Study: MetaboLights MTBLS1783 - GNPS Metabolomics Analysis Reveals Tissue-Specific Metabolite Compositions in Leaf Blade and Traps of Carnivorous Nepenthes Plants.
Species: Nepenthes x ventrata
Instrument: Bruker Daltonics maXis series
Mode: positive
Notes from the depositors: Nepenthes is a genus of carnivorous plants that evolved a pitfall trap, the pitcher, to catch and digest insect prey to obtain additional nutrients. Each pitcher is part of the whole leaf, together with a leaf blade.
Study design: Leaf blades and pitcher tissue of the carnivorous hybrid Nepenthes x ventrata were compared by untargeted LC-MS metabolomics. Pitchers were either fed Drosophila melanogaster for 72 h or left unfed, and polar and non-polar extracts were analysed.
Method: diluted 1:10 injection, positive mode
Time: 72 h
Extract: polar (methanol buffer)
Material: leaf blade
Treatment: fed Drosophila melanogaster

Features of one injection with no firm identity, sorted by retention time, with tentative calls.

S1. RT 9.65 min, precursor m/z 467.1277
strong (>30%): 139.0387 [C7H7O3+]
medium (5-30%): 122.0798 123.0423 139.0752 [C8H11O2+] 177.0527 177.0724 181.0604 273.0795 325.2145
Tentative composition C25H23O9+. This scan alone may not settle the call.

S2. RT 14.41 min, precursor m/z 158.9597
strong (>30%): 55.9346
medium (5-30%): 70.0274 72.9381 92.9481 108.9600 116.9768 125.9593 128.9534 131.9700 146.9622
Reads as inorganic or metal-containing ion.

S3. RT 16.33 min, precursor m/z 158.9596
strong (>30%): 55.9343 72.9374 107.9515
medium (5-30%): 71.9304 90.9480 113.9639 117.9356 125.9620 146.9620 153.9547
Reads as inorganic or metal-containing ion.

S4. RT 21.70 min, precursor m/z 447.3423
strong (>30%): 151.0747 [C9H11O2+] 152.0807
medium (5-30%): 75.0429 [C3H7O2+] 81.0679 92.8766 95.0862 [C7H11+] 123.0803 [C8H11O+] 191.1082 205.1185 411.3242 [C28H43O2+ loss of 2 H2O]
Likely formula C28H46O4 ([M+H]+, ion C28H47O4+). This scan alone may not settle the call.
Possible structures for C28H46O4 [M+H]+ (probability): 13'-Carboxy-gamma-tocopherol, Cc1c(O)cc2c(c1C)OC(C)(CCCC(C)CCCC(C)CCCC(C)C(=O)O)CC2: 0.11 | something else: 0.89

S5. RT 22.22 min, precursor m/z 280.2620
strong (>30%): 69.0698 [C5H9+] 81.0699 [C6H9+ loss of C12H25NO] 83.0859 [C6H11+ loss of C12H23NO] 95.0854 [C7H11+ loss of C11H23NO] 263.2396
medium (5-30%): 67.0560 77.0383 [C6H5+] 93.0689 [C7H9+ loss of C11H25NO] 97.0640 [C6H9O+ loss of C12H25N] 97.0999
A weak lead: FA 18:2 amide, C18H33NO, [M+H]+.

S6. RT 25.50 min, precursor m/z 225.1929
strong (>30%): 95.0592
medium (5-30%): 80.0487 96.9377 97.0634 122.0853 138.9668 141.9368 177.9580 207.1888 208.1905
Unassigned.

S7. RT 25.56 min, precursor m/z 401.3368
strong (>30%): 137.0589 [C8H9O2+] 163.0750 [C10H11O2+] 177.0908 [C11H13O2+] 191.1069 [C12H15O2+]
medium (5-30%): 73.0287 [C3H5O2+] 85.1002 [C6H13+] 111.0468 121.0635 178.0950 290.1730
Tentative composition C27H45O2+. This scan alone may not settle the call.
Possible structures for C27H44O2 [M+H]+ (probability): CC(C)=CCCC(C)CCCC(C)CCCC1(C)CCc2cc(O)cc(C)c2O1: 0.05 | CC(=CCCC(C)CCCC1(C)CCc2cc(O)cc(C)c2O1)CCCC(C)C: 0.05 | something else: 0.90

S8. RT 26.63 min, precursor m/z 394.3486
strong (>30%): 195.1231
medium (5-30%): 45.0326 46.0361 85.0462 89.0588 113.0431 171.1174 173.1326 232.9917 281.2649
Fragments with one fitting formula: 173.1326 C13H17+, 171.1174 C13H15+, 89.0588 C4H9O2+, 45.0326 C2H5O+.

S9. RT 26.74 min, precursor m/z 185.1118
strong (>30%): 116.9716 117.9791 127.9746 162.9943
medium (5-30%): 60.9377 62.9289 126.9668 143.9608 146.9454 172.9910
No annotation.

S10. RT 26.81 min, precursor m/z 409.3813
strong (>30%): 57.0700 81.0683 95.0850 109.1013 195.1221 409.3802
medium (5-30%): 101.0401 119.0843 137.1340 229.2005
Tentative composition C30H49+.

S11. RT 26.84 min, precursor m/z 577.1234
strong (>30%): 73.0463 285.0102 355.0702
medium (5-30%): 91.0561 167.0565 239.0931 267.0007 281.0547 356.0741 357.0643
Unknown.

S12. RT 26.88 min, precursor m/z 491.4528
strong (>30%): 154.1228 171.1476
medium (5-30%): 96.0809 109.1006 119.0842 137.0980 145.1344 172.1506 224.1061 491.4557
Fragments with one fitting formula: 145.1344 C7H17N2O+, 96.0809 C6H10N+.
